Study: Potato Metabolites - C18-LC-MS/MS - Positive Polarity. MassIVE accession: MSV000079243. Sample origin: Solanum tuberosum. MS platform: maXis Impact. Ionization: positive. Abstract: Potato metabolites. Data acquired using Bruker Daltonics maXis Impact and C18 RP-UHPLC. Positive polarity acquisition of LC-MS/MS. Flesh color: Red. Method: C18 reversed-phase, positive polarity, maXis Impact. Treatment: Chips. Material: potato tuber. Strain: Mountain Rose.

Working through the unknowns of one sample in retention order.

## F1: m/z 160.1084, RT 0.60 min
(80.053 8) (82.064 17)(C5H8N+) (83.056 8) (91.051 8)(C2H7N2O2+) (100.075 100)(C5H10NO+) (101.060 30)(C5H9O2+) (101.081 15) (102.062 8) (106.065 7) (107.060 10)(C6H7N2+) (119.061 7) (121.071 9) (133.075 10) (160.107 31)(C6H14N3O2+ precursor)
ID: Ion formula probably C6H14N3O2+. Estimated probability 0.64.
Candidates for C6H13N3O2 [M+H]+, with the chance of each: delta-guanidinovaleric acid, N=C(N)NCCCCC(=O)O 0.16; none of these 0.84

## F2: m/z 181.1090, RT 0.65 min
(91.054 74) (94.065 16)(C6H8N+) (95.050 23)(C6H7O+) (107.049 24) (119.050 43) (122.060 20)(C7H8NO+) (123.044 48)(C5H5N3O+•) (135.054 13)(C7H7N2O+) (136.074 51)(C6H8N4+•) (137.072 23) (139.061 26)(C5H7N4O+) (147.053 14) (164.082 31)(C8H10N3O+) (181.108 100)(C8H13N4O+ precursor)
ID: Ion formula probably C8H13N4O+. Estimated probability 0.89.

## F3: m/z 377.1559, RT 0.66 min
(118.067 29) (130.049 36)(C5H8NO3+) (134.058 28) (148.076 33)(C9H10NO+) (194.083 41)(C13H10N2+•) (224.091 53)(C11H14NO4+) (230.103 58)(C10H16NO5+) (268.083 38)(C12H14NO6+) (282.099 57)(C13H16NO6+) (286.094 100) (306.094 39)(C12H18O9+•) (324.109 91)(C15H18NO7+) (342.118 51)(C15H20NO8+) (375.174 43)
ID: C15H25N2O9+; most likely C15H24N2O9 as [M+H]+. No structure assigned. This scan alone may not settle the call. Estimated probability 0.78.

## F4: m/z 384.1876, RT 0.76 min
(130.049 34)(C5H8NO3+) (160.078 39) (177.099 40) (189.100 37) (214.097 37) (220.096 47)(C12H14NO3+) (248.094 48) (265.119 53)(C13H17N2O4+) (281.149 49)(C14H21N2O4+) (307.140 42)(C14H19N4O4+) (324.166 65)(C14H22N5O4+) (350.129 35) (382.160 52) (384.186 100)(C16H26N5O6+ precursor)
ID: C16H26N5O6+; most likely C16H25N5O6 as [M+H]+. No structure assigned. This scan alone may not settle the call. Estimated probability 0.80.

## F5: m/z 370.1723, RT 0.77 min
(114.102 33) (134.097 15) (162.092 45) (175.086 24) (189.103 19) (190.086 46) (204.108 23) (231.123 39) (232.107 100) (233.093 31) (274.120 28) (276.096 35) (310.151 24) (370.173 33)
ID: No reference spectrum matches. No confident formula. Precursor loses C2H4O2 to 310.151. By mass alone: 134.097 C9H12N+.

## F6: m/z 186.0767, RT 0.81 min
(84.081 6)(C5H10N+) (94.064 12) (95.062 9) (107.061 6) (112.076 100)(C6H10NO+) (113.076 6) (119.061 5) (120.082 6) (121.075 7) (122.058 7) (131.059 6) (140.071 35)(C7H10NO2+) (142.123 6) (168.115 6)
ID: C8H12NO4+; most likely C8H11NO4 as [M+H]+. No structure assigned. Estimated probability 0.79.

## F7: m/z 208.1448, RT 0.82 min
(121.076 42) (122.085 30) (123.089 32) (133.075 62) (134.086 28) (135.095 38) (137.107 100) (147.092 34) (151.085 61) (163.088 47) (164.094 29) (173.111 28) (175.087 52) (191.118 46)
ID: C11H18N3O+; most likely C11H17N3O as [M+H]+. No structure assigned.

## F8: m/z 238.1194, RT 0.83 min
(108.068 21)(C6H8N2+•) (109.074 24) (119.060 18)(C7H7N2+) (125.046 19)(C6H7NO2+•) (133.077 17)(C8H9N2+) (147.091 89) (148.075 18)(C9H10NO+) (151.087 31)(C8H11N2O+) (152.092 19) (175.087 90)(C10H11N2O+) (193.097 26)(C10H13N2O2+) (221.092 100)(C11H13N2O3+) (222.095 18) (223.108 22)
ID: Ion formula probably C11H16N3O3+. Another ion of the same compound would help confirm this. Estimated probability 0.55.

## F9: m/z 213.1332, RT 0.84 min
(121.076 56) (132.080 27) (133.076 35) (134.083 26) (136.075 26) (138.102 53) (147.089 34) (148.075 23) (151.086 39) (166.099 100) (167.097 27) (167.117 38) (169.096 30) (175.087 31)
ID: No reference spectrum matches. No confident formula. Precursor loses C2H5NO2 to 138.102. By mass alone: 121.076 C7H9N2+.

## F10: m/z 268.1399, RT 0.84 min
(135.090 14) (137.107 100)(C8H13N2+) (138.109 12) (177.104 11) (177.140 14) (179.117 20)(C10H15N2O+) (192.067 11) (193.133 19) (195.112 15)(C10H15N2O2+) (207.112 14) (209.128 10) (249.124 38)(C11H15N5O2+•) (250.127 12) (266.148 12)
ID: Ion formula probably C11H18N5O3+. Estimated probability 0.54.

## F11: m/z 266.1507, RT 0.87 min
(121.074 39) (130.051 34)(C5H8NO3+) (133.077 26)(C8H9N2+) (135.091 38) (136.072 43)(C3H10N3O3+) (137.108 100)(C8H13N2+) (151.085 27) (161.108 40)(C10H13N2+) (163.086 34)(C9H11N2O+) (177.104 40) (187.085 27)(C11H11N2O+) (189.102 35)(C11H13N2O+) (249.123 61)(C13H17N2O3+) (266.148 42)(C13H20N3O3+ precursor)
ID: Ion formula probably C13H20N3O3+. This scan alone may not settle the call. Estimated probability 0.57.

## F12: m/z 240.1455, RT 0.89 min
(94.064 22) (108.080 24)(C7H10N+) (111.055 39)(C5H7N2O+) (120.081 22)(C8H10N+) (134.060 36)(C8H8NO+) (138.055 63)(C7H8NO2+) (138.079 30)(C7H10N2O+•) (139.051 61)(C6H7N2O2+) (148.076 20) (153.103 39)(C8H13N2O+) (163.087 29)(C9H11N2O+) (175.087 21) (181.097 100)(C9H13N2O2+) (221.094 30)
ID: Ion formula probably C10H18N5O2+. The call may need more than this one scan. Estimated probability 0.54.

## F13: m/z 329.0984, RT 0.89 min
(134.058 15) (162.055 16)(C9H8NO2+) (166.051 18)(C8H8NO3+) (180.064 22)(C9H10NO3+) (196.060 21)(C9H10NO4+) (208.060 32)(C10H10NO4+) (224.056 100)(C10H10NO5+) (226.069 20) (248.055 16)(C12H10NO5+) (251.066 25)(C11H11N2O5+) (252.050 81)(C11H10NO6+) (266.064 23)(C12H12NO6+) (276.050 33)(C13H10NO6+) (294.062 26)(C13H12NO7+)
ID: C13H17N2O8+; most likely C13H16N2O8 as [M+H]+. No structure assigned. Estimated probability 0.85.

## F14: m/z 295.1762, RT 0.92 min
(86.060 10)(C4H8NO+) (122.057 7) (132.071 7) (133.075 36)(C8H9N2+) (147.091 9) (149.073 9) (165.102 19)(C9H13N2O+) (175.088 100)(C10H11N2O+) (189.100 8) (192.113 19)(C10H14N3O+) (193.100 27) (210.125 15)(C12H18O3+•) (277.120 9) (279.133 8)
ID: Ion formula probably C14H23N4O3+. Estimated probability 0.55.

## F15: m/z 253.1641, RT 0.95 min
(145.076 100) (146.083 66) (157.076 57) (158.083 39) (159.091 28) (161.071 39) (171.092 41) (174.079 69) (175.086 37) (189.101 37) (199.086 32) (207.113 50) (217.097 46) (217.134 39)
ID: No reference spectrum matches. No confident formula.

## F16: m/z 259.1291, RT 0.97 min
(109.076 22)(C6H9N2+) (133.076 31)(C8H9N2+) (134.083 24)(C8H10N2+•) (135.091 41) (153.103 100)(C8H13N2O+) (154.103 21) (163.087 24)(C9H11N2O+) (175.086 19)(C10H11N2O+) (181.097 22)(C9H13N2O2+) (205.097 21)(C11H13N2O2+) (221.129 47) (239.139 77) (240.144 21) (257.148 82)
ID: Ion formula probably C11H19N2O5+. Estimated probability 0.52.

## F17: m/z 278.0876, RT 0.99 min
(86.060 74)(C4H8NO+) (111.007 77)(C5H3O3+) (112.039 29)(C5H6NO2+) (129.017 27) (139.001 72) (145.076 27) (149.106 34) (154.049 100)(C7H8NO3+) (155.052 24) (161.069 31) (177.101 33) (189.105 24) (196.061 84)(C9H10NO4+) (205.098 28)
ID: C10H16NO8+; most likely C10H15NO8 as [M+H]+. No structure assigned. This scan alone may not settle the call. Estimated probability 0.75.

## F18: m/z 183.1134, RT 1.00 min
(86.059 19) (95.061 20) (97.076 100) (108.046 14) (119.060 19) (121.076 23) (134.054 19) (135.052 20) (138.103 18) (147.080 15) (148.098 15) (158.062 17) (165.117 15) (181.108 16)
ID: C9H15N2O2+; most likely C9H14N2O2 as [M+H]+. No structure assigned.

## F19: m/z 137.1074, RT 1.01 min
(81.043 6) (91.076 5) (94.068 4) (95.061 41)(C5H7N2+) (96.026 5) (96.068 40) (97.071 4) (107.060 4)(C6H7N2+) (109.074 4) (118.075 4) (120.080 8)(C8H10N+) (121.075 10)(C7H9N2+) (122.084 10)(C7H10N2+•) (137.107 100)(C8H13N2+ precursor)
ID: C8H13N2+; most likely C8H12N2 as [M+H]+. No structure assigned. Estimated probability 0.84.

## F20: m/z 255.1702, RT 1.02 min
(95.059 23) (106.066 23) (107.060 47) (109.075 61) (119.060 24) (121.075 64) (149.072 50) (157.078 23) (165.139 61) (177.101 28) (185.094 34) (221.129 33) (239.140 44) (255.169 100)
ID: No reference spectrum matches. No confident formula. By mass alone: 165.139 C10H17N2+, 107.060 C6H7N2+.

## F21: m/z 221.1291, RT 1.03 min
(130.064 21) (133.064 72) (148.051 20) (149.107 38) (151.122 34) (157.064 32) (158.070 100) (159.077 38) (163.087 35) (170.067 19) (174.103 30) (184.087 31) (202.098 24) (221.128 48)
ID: Ion formula probably C12H17N2O2+. This scan alone may not settle the call.

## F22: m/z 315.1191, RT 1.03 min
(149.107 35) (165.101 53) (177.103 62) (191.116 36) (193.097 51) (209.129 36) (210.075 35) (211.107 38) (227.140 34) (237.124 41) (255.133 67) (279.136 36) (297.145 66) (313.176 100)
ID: Probably not a sample metabolite as such: calcium adduct ion, CaC10H24N2O5Na+. Estimated probability 0.53.

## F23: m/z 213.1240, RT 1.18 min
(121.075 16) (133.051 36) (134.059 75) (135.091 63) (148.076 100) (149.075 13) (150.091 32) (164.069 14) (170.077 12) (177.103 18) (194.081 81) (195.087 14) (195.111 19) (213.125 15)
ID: Ion formula probably C10H17N2O3+. This scan alone may not settle the call.

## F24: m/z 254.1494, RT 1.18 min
(110.059 60)(C6H8NO+) (122.083 47)(C7H10N2+•) (135.089 50) (138.056 100)(C7H8NO2+) (145.076 92)(C9H9N2+) (149.071 49)(C8H9N2O+) (151.085 96)(C8H11N2O+) (163.096 55) (165.103 92)(C9H13N2O+) (176.106 52)(C11H14NO+) (187.088 47) (190.119 73)(C7H16N3O3+) (193.098 76)(C10H13N2O2+) (237.120 99)
ID: Ion formula probably C12H20N3O3+. Another ion of the same compound would help confirm this. Estimated probability 0.87.

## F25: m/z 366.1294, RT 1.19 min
(160.087 16)(C9H10N3+) (175.084 17) (214.097 43)(C12H12N3O+) (216.113 17)(C12H14N3O+) (242.091 20)(C13H12N3O2+) (244.109 19)(C13H14N3O2+) (260.103 34)(C13H14N3O3+) (276.098 64)(C13H14N3O4+) (284.103 19)(C15H14N3O3+) (288.096 81)(C14H14N3O4+) (306.108 100)(C14H16N3O5+) (307.112 29) (330.109 32)(C16H16N3O5+) (348.119 34)(C16H18N3O6+)
ID: C16H20N3O7+; most likely C16H19N3O7 as [M+H]+. No structure assigned. Estimated probability 0.83.

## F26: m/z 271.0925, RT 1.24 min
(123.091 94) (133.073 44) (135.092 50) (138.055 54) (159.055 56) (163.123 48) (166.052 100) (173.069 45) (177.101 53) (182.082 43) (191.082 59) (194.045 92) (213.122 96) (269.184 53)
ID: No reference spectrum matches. No confident formula. By mass alone: 138.055 C7H8NO2+, 123.091 C7H11N2+.

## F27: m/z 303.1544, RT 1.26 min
(121.076 48)(C7H9N2+) (135.091 92) (139.123 43)(C8H15N2+) (147.091 48) (175.083 36) (177.103 93)(C10H13N2O+) (189.101 63)(C11H13N2O+) (195.112 90)(C10H15N2O2+) (219.112 41)(C12H15N2O2+) (225.123 73)(C11H17N2O3+) (231.110 65) (267.134 52)(C13H19N2O4+) (285.143 56)(C13H21N2O5+) (303.156 100)(C13H23N2O6+ precursor)
ID: C13H23N2O6+; most likely C13H22N2O6 as [M+H]+. No structure assigned. Estimated probability 0.74.
Candidates for C13H22N2O6 [M+H]+, with the chance of each: CC(Cc1cncc(C(O)C(O)C(O)CO)n1)C(O)CO 0.10; CC(C(O)CO)C(O)c1cnc(CC(O)C(O)CO)cn1 0.08; CCC(O)C(O)C(O)c1cnc(CC(O)C(O)CO)cn1 0.06; CC(Cc1cnc(C(O)C(O)C(O)CO)cn1)C(O)CO 0.05; CC(CO)C(O)Cc1cnc(C(O)C(O)C(O)CO)cn1 0.04; none of these 0.67

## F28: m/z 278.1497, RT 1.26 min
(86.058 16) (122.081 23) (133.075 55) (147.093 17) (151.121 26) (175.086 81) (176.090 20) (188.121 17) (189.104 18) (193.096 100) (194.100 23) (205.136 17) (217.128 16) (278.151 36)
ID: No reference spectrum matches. Candidate ion formulas, none certain: C14H20N3O3+, score 0.75. If right, neutral C14H19N3O3, [M+H]+. If C14H20N3O3+: fragment formulas: 193.096 C10H13N2O2+, 175.086 C10H11N2O+, 133.075 C8H9N2+, 122.081 C4H12NO3+.

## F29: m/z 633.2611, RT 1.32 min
(194.081 12)(C10H12NO3+) (221.093 29)(C11H13N2O3+) (222.076 72)(C11H12NO4+) (223.079 12) (236.092 17)(C12H14NO4+) (239.103 100)(C11H15N2O4+) (240.105 15) (246.076 30)(C13H12NO4+) (263.103 18)(C13H15N2O4+) (264.087 82)(C13H14NO5+) (265.090 17) (282.097 11)(C13H16NO6+) (299.123 64)(C13H19N2O6+) (300.125 12)
ID: Ion formula probably C26H41N4O14+. Estimated probability 0.77.
